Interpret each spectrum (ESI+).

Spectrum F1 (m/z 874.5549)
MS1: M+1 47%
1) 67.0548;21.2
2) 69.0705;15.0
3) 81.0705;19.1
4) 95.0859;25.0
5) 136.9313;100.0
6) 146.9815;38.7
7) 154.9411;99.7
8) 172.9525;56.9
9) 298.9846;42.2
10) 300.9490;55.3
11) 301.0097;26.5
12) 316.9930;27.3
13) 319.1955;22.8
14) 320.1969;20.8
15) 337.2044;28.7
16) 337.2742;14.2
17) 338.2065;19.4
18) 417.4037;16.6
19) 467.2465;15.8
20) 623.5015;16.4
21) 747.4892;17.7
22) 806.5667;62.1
Fragments with one fitting formula: 95.0859 C7H11+, 81.0705 C6H9+, 69.0705 C5H9+, 67.0548 C5H7+. Eluted at 7.8 min. CE 40.

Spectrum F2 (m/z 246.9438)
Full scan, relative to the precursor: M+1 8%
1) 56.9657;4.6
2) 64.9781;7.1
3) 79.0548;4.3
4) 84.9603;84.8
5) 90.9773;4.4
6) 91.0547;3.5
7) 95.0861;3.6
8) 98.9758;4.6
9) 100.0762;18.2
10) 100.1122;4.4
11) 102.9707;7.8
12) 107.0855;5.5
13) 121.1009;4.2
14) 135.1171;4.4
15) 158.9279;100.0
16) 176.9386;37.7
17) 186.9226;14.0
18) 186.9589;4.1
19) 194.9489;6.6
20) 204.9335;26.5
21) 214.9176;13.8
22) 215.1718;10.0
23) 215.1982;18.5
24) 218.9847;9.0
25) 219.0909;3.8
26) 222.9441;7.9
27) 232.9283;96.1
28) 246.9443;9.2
Likely inorganic or metal-containing ion. Eluted at 7.8 min. CE 40.

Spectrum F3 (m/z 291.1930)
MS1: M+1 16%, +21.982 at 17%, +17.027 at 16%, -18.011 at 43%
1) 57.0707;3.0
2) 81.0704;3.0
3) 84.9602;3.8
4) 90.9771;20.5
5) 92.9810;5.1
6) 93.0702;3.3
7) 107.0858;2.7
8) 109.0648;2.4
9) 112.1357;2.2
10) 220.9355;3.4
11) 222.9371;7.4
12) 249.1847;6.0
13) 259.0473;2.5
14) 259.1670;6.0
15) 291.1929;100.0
Tentative composition C16H28NaO3+. Eluted at 7.8 min. CE 40.

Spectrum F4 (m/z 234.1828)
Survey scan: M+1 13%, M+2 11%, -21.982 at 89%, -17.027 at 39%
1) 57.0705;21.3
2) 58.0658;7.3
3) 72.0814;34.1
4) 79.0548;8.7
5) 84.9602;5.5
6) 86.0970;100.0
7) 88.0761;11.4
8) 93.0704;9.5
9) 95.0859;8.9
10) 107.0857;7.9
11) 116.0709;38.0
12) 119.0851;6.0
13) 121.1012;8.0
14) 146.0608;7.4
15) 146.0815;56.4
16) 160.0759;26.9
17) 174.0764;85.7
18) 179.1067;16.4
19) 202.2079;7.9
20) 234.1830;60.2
Ion formula C13H25NNaO+; adduct and structure open. This ion alone may not settle the call. Eluted at 7.8 min. CE 40.

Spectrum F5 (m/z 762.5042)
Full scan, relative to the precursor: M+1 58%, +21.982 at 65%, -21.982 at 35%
1) 55.0550;3.1
2) 60.0816;4.9 "C3H10N+"
3) 67.0548;3.7
4) 81.0703;3.8
5) 86.0971;23.1 "C5H12N+"
6) 87.1003;4.4
7) 95.0858;3.4
8) 98.9846;2.2
9) 120.9662;7.4
10) 125.0000;19.0
11) 184.0736;100.0
12) 185.0772;23.3
13) 186.0779;12.0
14) 195.0042;5.4 "C3H9NaO6P+"
15) 300.9775;2.4
16) 337.2737;4.5
17) 437.2047;3.4
18) 439.2211;2.3
19) 457.2327;68.2 "C21H39NaO7P+"
20) 457.3073;2.4
21) 458.2356;5.5
Tentative composition C41H74NNaO8P+. Eluted at 7.8 min. CE 40.

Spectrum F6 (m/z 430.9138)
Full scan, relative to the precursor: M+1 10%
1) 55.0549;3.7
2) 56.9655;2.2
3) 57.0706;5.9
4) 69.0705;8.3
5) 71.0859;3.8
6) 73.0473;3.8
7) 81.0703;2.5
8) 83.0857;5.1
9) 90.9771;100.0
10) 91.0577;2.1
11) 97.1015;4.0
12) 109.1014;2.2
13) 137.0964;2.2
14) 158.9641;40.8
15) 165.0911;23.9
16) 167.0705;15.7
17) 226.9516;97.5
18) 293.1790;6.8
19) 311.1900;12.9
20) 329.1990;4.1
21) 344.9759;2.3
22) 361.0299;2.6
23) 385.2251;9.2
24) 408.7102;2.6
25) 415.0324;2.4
Likely inorganic or metal-containing ion. Eluted at 7.8 min. CE 40.

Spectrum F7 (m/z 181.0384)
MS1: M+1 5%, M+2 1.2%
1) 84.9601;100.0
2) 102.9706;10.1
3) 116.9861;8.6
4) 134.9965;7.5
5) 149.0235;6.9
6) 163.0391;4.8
Likely inorganic or metal-containing ion. Eluted at 7.8 min. CE 40.

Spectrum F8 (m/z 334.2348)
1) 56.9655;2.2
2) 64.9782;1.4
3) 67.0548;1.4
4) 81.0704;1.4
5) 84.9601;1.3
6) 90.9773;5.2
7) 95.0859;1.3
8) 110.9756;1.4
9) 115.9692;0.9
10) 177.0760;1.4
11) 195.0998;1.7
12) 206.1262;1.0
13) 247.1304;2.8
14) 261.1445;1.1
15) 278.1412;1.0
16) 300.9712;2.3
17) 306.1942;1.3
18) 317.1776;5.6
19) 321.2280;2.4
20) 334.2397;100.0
Fragments with one fitting formula: 95.0859 C7H11+, 81.0704 C6H9+, 67.0548 C5H7+. The spectrum may be mixed. Eluted at 7.8 min. CE 40.

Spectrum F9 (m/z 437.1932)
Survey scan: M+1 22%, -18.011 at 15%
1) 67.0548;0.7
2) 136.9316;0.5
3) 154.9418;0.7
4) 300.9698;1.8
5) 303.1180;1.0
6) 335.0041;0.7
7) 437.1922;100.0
Tentative composition C24H30NaO6+. A better scan would help confirm this. Eluted at 7.8 min. CE 40.

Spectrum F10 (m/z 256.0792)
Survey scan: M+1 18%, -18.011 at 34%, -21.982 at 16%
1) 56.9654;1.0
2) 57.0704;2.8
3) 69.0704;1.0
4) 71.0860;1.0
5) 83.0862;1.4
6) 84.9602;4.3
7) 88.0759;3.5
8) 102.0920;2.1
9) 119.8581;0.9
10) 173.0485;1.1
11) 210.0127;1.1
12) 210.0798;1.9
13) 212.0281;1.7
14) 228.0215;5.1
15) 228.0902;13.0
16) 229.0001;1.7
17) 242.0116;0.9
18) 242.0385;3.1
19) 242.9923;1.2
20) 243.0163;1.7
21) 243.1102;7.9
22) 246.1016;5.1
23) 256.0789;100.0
Fragments with one fitting formula: 102.0920 C5H12NO+, 88.0759 C4H10NO+, 71.0860 C5H11+, 69.0704 C5H9+, 57.0704 C4H9+. Eluted at 7.8 min. CE 40.

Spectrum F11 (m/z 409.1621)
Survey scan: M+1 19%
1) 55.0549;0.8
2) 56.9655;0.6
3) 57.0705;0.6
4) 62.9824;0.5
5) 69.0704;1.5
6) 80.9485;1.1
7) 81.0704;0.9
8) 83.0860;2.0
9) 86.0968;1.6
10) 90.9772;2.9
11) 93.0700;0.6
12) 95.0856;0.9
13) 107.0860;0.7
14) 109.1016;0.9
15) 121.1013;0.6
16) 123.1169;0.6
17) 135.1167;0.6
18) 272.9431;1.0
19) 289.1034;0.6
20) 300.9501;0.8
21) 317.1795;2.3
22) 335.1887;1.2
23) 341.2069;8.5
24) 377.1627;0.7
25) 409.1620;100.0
Fragments with one fitting formula: 135.1167 C10H15+, 123.1169 C9H15+, 121.1013 C9H13+, 109.1016 C8H13+, 107.0860 C8H11+, 95.0856 C7H11+, 93.0700 C7H9+, 86.0968 C5H12N+, 83.0860 C6H11+, 81.0704 C6H9+, 69.0704 C5H9+, 57.0705 C4H9+, 55.0549 C4H7+. Often a marker: 86.0968 (leucine or isoleucine immonium); isomers are possible. Eluted at 7.8 min. CE 40.

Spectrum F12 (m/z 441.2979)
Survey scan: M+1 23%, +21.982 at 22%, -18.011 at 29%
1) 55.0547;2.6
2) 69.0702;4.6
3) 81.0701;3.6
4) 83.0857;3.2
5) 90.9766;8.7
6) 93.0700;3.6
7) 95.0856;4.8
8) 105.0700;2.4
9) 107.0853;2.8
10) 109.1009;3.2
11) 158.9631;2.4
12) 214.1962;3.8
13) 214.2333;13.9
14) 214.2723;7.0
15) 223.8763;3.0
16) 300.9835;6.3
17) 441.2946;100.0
Fragments with one fitting formula: 109.1009 C8H13+, 107.0853 C8H11+, 105.0700 C8H9+, 95.0856 C7H11+, 93.0700 C7H9+, 83.0857 C6H11+, 81.0701 C6H9+, 69.0702 C5H9+, 55.0547 C4H7+. Eluted at 7.8 min. CE 40.

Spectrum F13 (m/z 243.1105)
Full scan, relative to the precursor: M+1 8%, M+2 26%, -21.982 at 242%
1) 67.0546;3.3 "C5H7+"
2) 79.0545;1.9 "C6H7+"
3) 81.0703;3.9 "C6H9+"
4) 91.0543;3.5 "C7H7+"
5) 93.0698;3.5 "C7H9+"
6) 95.0337;1.5
7) 95.0856;1.7 "C7H11+"
8) 105.0697;3.9 "C8H9+"
9) 106.9506;3.1
10) 107.0857;2.9 "C8H11+"
11) 107.9667;1.8
12) 109.1013;1.8 "C8H13+"
13) 117.0695;2.5 "C9H9+"
14) 119.0854;3.2 "C9H11+"
15) 121.1009;2.2 "C9H13+"
16) 131.0857;7.2 "C10H11+"
17) 133.1008;3.8 "C10H13+"
18) 135.1170;2.0 "C10H15+"
19) 145.1017;5.7 "C11H13+ (loss of CH3N2NaO2)"
20) 147.1163;2.6 "C11H15+ (loss of CHN2NaO2)"
21) 159.1173;5.9 "C12H15+ (loss of HN2NaO2)"
22) 161.1326;3.7
23) 173.1327;6.8
24) 187.1489;5.6
25) 201.1630;1.8
26) 228.9990;2.5
27) 229.0737;2.6
28) 243.1101;100.0 "C12H16N2NaO2+ precursor"
[M+Na]+ of C12H16N2O2; best candidate, uncertain: O=c1cccc2n1CC1CC2CN(CO)C1. This ion alone may not settle the call. Eluted at 7.8 min. CE 40.

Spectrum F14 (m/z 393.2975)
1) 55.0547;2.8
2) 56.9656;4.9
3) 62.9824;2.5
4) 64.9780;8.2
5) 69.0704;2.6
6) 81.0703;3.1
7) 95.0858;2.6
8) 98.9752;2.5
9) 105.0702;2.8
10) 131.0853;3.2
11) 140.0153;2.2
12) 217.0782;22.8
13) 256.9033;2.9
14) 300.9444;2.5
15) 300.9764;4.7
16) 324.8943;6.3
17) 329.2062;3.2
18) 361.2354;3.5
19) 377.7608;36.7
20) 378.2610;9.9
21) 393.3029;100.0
Tentative composition C22H42NaO4+. The call may need more than this one scan. The spectrum may be mixed. Eluted at 7.8 min. CE 40.

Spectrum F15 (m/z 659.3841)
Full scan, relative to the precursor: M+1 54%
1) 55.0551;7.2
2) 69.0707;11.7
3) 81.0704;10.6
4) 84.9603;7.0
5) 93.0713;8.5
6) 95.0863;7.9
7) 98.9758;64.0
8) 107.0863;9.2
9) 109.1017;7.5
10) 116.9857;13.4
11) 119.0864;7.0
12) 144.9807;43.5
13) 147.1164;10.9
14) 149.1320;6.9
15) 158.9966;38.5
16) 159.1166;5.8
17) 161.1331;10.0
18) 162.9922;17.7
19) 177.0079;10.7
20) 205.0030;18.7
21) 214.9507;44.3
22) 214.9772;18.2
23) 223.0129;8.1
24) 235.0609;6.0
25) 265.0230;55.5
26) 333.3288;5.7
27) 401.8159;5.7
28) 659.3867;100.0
Fragments with one fitting formula: 161.1331 C12H17+, 159.1166 C12H15+, 119.0864 C9H11+, 109.1017 C8H13+, 107.0863 C8H11+, 95.0863 C7H11+, 81.0704 C6H9+, 69.0707 C5H9+, 55.0551 C4H7+. Eluted at 7.8 min. CE 40.

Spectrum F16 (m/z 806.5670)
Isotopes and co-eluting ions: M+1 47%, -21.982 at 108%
1) 56.0500;3.4
2) 67.0549;25.7 "C5H7+"
3) 69.0706;12.3 "C5H9+"
4) 71.0735;12.2
5) 79.0549;10.8 "C6H7+"
6) 81.0704;21.5 "C6H9+"
7) 83.0510;2.4
8) 83.0859;7.8 "C6H11+"
9) 86.0969;56.7 "C5H12N+"
10) 91.0544;4.4 "C7H7+"
11) 93.0702;9.5 "C7H9+"
12) 95.0859;20.0 "C7H11+"
13) 97.1015;6.9 "C7H13+"
14) 107.0857;5.1 "C8H11+"
15) 109.1014;8.2 "C8H13+"
16) 121.1012;4.5 "C9H13+"
17) 123.1167;2.5
18) 146.9817;100.0 "C2H5NaO4P+"
19) 300.9756;9.8
20) 467.2516;2.2
21) 601.5154;7.1 "C37H70NaO4+"
22) 623.3845;3.4
23) 623.5001;60.8
24) 624.5081;4.0
25) 709.9357;3.0
26) 747.4929;57.0 "C41H73NaO8P+ (loss of C3H9N)"
27) 748.4976;7.5
28) 806.5663;64.0 "C44H82NNaO8P+ precursor"
Tentative composition C44H82NNaO8P+. Eluted at 7.8 min. CE 40.

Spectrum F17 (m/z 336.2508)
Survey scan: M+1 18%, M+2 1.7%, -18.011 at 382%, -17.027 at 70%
1) 81.0176;2.3
2) 94.0253;7.4
3) 108.0408;2.3
4) 151.0968;7.3
5) 166.0832;2.3
6) 180.0997;4.0
7) 194.1151;2.0
8) 206.1154;100.0 "C10H17NNaO2+"
9) 207.1189;4.7
10) 220.1312;2.2
11) 318.2411;5.1 "C18H33NNaO2+ (loss of H2O)"
12) 336.2535;29.5 "C18H35NNaO3+ precursor"
Tentative composition C18H35NNaO3+. This ion alone may not settle the call. Eluted at 7.8 min. CE 40.

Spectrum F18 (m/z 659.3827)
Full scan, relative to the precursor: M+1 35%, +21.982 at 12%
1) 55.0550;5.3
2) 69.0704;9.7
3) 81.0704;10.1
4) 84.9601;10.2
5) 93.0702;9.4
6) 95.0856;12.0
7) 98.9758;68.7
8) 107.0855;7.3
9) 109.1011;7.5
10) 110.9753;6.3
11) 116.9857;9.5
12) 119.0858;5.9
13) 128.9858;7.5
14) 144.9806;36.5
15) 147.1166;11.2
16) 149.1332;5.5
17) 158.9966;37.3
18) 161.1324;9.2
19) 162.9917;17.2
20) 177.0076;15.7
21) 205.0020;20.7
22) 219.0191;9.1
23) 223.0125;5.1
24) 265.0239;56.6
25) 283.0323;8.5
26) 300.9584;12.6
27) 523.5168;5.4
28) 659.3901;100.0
Fragments with one fitting formula: 161.1324 C12H17+, 149.1332 C11H17+, 147.1166 C11H15+, 119.0858 C9H11+, 109.1011 C8H13+, 107.0855 C8H11+, 95.0856 C7H11+, 93.0702 C7H9+, 81.0704 C6H9+, 69.0704 C5H9+, 55.0550 C4H7+. Eluted at 7.8 min. CE 40.

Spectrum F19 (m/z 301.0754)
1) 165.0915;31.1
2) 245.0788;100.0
Tentative composition C18H15NaOP+. This ion alone may not settle the call. The spectrum may be mixed. Eluted at 7.8 min. CE 40.

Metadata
Source: Triticum aestivum
Instrument: Thermo Q Exactive HF-X Orbitrap
Run details: strain: Zhengmai 7698; material: grain; method: positive polarity, C18; extract: 80% methanol; sample source: wheat grains; cultivar: ZM7698
Title: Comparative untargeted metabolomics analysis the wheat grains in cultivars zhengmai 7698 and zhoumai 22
